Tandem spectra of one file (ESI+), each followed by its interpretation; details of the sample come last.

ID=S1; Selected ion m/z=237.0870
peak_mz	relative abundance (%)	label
80.0500	6	C5H6N+ loss of C6H7NO4
81.0340	100	C5H5O+ loss of C6H8N2O3
164.0717	5	C9H10NO2+ loss of C2H3NO2
191.0819	2
191.1191	5
219.0850	2
219.1136	2
237.0871	28	C11H13N2O4+ precursor
-> Tentative composition C11H13N2O4+. This scan alone may not settle the call. Energy setting: 30.

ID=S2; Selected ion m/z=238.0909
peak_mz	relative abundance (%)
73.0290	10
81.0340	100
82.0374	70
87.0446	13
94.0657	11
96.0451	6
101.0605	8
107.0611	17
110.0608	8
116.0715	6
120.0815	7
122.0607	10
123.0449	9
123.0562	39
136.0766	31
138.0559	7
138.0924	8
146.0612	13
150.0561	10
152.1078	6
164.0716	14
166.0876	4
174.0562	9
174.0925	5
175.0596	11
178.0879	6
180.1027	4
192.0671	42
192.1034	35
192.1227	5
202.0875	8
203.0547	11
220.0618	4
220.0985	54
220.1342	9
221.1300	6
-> Tentative composition C11H13N2O4+. The selected precursor is its M+1 isotope peak. Energy setting: 30.

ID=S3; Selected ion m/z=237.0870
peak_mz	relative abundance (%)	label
80.0499	1
81.0340	100	C5H5O+ loss of C6H8N2O3
191.0825	3
191.1191	3
219.0874	2
219.1134	1
237.0861	17	C11H13N2O4+ precursor
-> Tentative composition C11H13N2O4+. This scan alone may not settle the call. Energy setting: 30.

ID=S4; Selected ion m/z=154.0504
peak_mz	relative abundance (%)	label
43.0181	3	C2H3O+ loss of C5H5NO2
44.0498	3
55.0546	4	C4H7+ loss of C3HNO3
58.0655	3
69.0340	5	C4H5O+ loss of C3H3NO2
70.0656	5	C4H8N+ loss of C3O3
80.0500	3	C5H6N+ loss of C2H2O3
81.0704	3
82.0656	3	C5H8N+ loss of C2O3
83.0497	3	C5H7O+ loss of C2HNO2
84.0449	4	C4H6NO+ loss of C3H2O2
84.0813	5
86.0606	3
94.0656	7
95.0497	3	C6H7O+ loss of CHNO2
95.0609	6
96.0450	4	C5H6NO+ loss of C2H2O2
97.0651	3
98.0606	5	C5H8NO+ loss of C2O2
108.0451	4	C6H6NO+ loss of CH2O2
108.0815	13
109.0655	3
109.0768	3
110.0608	8	C6H8NO+ loss of CO2
111.0322	5
112.0401	4	C5H6NO2+ loss of C2H2O
112.0763	17
122.0609	3
126.0557	58	C6H8NO2+ loss of CO
126.0921	16
136.0402	31	C7H6NO2+ loss of H2O
136.0766	36
137.0607	3
139.0638	3
140.0351	4	C6H6NO3+ loss of CH2
154.0510	100	C7H8NO3+ precursor
-> Likely formula C7H7NO3 ([M+H]+, ion C7H8NO3+). Energy setting: 40.
Candidates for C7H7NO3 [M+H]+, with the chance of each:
  5-Aminosalicylic acid, Nc1ccc(O)c(C(=O)O)c1, p=0.11
  something else, p=0.89

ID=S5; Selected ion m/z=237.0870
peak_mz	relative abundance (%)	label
80.0500	2
81.0340	100	C5H5O+ loss of C6H8N2O3
164.0717	2
191.0826	1
191.1191	3
219.0869	3
219.1137	1
237.0865	24	C11H13N2O4+ precursor
-> Tentative composition C11H13N2O4+. This scan alone may not settle the call. Energy setting: 30.

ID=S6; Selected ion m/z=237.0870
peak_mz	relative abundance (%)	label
80.0499	1
81.0340	100	C5H5O+ loss of C6H8N2O3
124.0877	1
164.0720	1
191.0824	2
191.1191	4
219.0866	5
219.1139	1
237.0878	24	C11H13N2O4+ precursor
-> Likely formula C11H12N2O4 ([M+H]+, ion C11H13N2O4+). This scan alone may not settle the call. Energy setting: 30.

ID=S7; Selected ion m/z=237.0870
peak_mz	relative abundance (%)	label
80.0500	1
81.0340	100	C5H5O+ loss of C6H8N2O3
124.0877	1
164.0717	1
191.0825	2
191.1191	3
219.0870	3
219.1135	1
237.0876	24	C11H13N2O4+ precursor
-> Tentative composition C11H13N2O4+. This scan alone may not settle the call. Energy setting: 30.

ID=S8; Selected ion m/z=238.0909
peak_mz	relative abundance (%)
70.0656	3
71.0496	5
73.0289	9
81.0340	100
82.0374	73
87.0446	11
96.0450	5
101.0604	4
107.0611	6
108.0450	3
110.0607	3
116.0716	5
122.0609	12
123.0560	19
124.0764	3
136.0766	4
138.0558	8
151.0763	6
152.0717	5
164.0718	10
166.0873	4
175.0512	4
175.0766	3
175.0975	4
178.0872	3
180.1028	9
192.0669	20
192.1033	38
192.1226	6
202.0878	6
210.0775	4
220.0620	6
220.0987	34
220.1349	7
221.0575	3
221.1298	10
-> Tentative composition C11H13N2O4+. The selected precursor is its M+1 isotope peak. Energy setting: 30.

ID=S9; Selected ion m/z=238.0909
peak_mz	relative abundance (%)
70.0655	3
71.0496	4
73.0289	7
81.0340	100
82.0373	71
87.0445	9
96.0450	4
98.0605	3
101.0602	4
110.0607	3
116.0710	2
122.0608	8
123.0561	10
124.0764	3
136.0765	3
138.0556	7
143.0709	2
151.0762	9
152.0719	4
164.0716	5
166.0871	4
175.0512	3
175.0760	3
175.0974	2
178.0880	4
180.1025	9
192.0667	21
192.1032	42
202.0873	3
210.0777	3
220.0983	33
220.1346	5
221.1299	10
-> Small ions: 151.0762 C9H11O2+, 138.0556 C7H8NO2+, 122.0608 C7H8NO+, 87.0445 C4H7O2+, 81.0340 C5H5O+, 73.0289 C3H5O2+. Energy setting: 30.

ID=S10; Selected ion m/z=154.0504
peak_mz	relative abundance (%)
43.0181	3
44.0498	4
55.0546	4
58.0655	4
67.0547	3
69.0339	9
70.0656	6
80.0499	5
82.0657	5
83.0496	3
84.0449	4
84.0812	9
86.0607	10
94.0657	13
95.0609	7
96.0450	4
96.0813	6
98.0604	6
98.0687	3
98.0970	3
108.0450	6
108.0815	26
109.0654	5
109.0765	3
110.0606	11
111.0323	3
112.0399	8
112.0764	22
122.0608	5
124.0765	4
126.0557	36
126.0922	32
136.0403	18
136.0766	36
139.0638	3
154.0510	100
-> Likely formula C7H7NO3 ([M+H]+, ion C7H8NO3+). Energy setting: 40.

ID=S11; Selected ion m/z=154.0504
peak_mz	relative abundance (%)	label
43.0181	3	C2H3O+ loss of C5H5NO2
44.0498	3
55.0546	4	C4H7+ loss of C3HNO3
58.0656	4
67.0547	3	C5H7+ loss of C2HNO3
69.0339	6	C4H5O+ loss of C3H3NO2
70.0657	4	C4H8N+ loss of C3O3
80.0500	3	C5H6N+ loss of C2H2O3
81.0704	2
82.0657	5	C5H8N+ loss of C2O3
83.0498	3	C5H7O+ loss of C2HNO2
84.0449	5	C4H6NO+ loss of C3H2O2
84.0814	6
86.0607	6
94.0657	6
95.0496	3	C6H7O+ loss of CHNO2
95.0609	6
96.0450	3	C5H6NO+ loss of C2H2O2
98.0607	7	C5H8NO+ loss of C2O2
108.0450	5	C6H6NO+ loss of CH2O2
108.0814	17
109.0655	4
110.0608	9	C6H8NO+ loss of CO2
111.0321	6	C5H5NO2+•
112.0401	4	C5H6NO2+ loss of C2H2O
112.0764	15
112.0875	4
122.0609	4
124.0765	3
126.0557	56	C6H8NO2+ loss of CO
126.0921	16
136.0401	22	C7H6NO2+ loss of H2O
136.0766	33
139.0638	3
140.0353	3	C6H6NO3+ loss of CH2
154.0510	100	C7H8NO3+ precursor
-> Likely formula C7H7NO3 ([M+H]+, ion C7H8NO3+). Energy setting: 40.
Candidates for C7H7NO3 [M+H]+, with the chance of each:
  5-Aminosalicylic acid, Nc1ccc(O)c(C(=O)O)c1, p=0.11
  something else, p=0.89

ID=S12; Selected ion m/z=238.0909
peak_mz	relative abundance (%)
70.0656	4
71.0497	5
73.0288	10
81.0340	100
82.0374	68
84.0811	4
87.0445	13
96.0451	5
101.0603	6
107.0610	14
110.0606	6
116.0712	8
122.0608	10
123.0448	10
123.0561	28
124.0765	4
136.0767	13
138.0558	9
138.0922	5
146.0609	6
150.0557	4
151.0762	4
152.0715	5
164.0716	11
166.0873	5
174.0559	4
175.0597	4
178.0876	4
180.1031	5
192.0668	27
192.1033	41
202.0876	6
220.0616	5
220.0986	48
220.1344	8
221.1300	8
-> Tentative composition C11H13N2O4+. The selected precursor is its M+1 isotope peak. Energy setting: 30.

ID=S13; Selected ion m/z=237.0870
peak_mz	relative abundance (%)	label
80.0499	1
81.0340	100	C5H5O+ loss of C6H8N2O3
164.0719	1
191.0826	3
191.1191	3
219.0869	4
219.1140	1
237.0878	21	C11H13N2O4+ precursor
-> Tentative composition C11H13N2O4+. This scan alone may not settle the call. Energy setting: 30.

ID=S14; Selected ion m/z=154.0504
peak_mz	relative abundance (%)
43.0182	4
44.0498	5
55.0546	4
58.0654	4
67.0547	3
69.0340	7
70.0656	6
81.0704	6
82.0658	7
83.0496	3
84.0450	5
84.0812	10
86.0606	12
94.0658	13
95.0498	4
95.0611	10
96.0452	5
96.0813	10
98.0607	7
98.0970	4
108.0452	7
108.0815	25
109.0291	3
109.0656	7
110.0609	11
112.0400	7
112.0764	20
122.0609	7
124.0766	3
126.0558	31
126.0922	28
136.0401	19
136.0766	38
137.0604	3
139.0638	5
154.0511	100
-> Likely formula C7H7NO3 ([M+H]+, ion C7H8NO3+). Energy setting: 40.

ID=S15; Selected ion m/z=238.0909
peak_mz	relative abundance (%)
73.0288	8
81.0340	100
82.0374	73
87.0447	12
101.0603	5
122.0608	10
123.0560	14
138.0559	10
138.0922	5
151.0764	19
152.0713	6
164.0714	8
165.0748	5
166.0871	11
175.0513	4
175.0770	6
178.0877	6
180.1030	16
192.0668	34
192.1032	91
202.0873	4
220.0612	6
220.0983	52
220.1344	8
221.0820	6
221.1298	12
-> Small ions: 166.0871 C9H12NO2+, 152.0713 C8H10NO2+, 151.0764 C9H11O2+, 138.0559 C7H8NO2+, 122.0608 C7H8NO+, 87.0447 C4H7O2+, 81.0340 C5H5O+, 73.0288 C3H5O2+. Energy setting: 30.

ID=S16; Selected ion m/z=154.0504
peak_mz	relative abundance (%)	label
43.0182	4	C2H3O+ loss of C5H5NO2
44.0498	3
55.0545	5	C4H7+ loss of C3HNO3
56.0499	4	C3H6N+ loss of C4H2O3
58.0656	4
69.0340	7	C4H5O+ loss of C3H3NO2
70.0657	5	C4H8N+ loss of C3O3
81.0341	3	C5H5O+ loss of C2H3NO2
81.0704	4
82.0657	5	C5H8N+ loss of C2O3
83.0497	3	C5H7O+ loss of C2HNO2
84.0450	4	C4H6NO+ loss of C3H2O2
84.0813	6
86.0607	9
94.0657	9
95.0497	3	C6H7O+ loss of CHNO2
95.0611	7
96.0451	3	C5H6NO+ loss of C2H2O2
98.0606	7	C5H8NO+ loss of C2O2
108.0452	6	C6H6NO+ loss of CH2O2
108.0815	22
109.0290	3	C6H5O2+ loss of CH3NO
109.0655	5
109.0765	3
110.0608	11	C6H8NO+ loss of CO2
110.0972	3
112.0401	5	C5H6NO2+ loss of C2H2O
112.0764	19
122.0609	6
126.0558	46	C6H8NO2+ loss of CO
126.0921	20
136.0401	21	C7H6NO2+ loss of H2O
136.0766	33
139.0638	4
140.0353	3	C6H6NO3+ loss of CH2
154.0511	100	C7H8NO3+ precursor
-> Likely formula C7H7NO3 ([M+H]+, ion C7H8NO3+). Energy setting: 40.
Candidates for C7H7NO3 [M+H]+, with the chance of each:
  5-Aminosalicylic acid, Nc1ccc(O)c(C(=O)O)c1, p=0.11
  something else, p=0.89

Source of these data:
Acquired on: Thermo Orbitrap Exploris 480
Sample metadata: extract: 50% methanol, C18 solid phase extraction; material: feces; clinical group: ME/CFS patient; chromatography: Reversed phase; CORTECS UPLC T3 (50 x 2.1mm, 1.6um); sample source: Fecal sample; condition: MECFS
Data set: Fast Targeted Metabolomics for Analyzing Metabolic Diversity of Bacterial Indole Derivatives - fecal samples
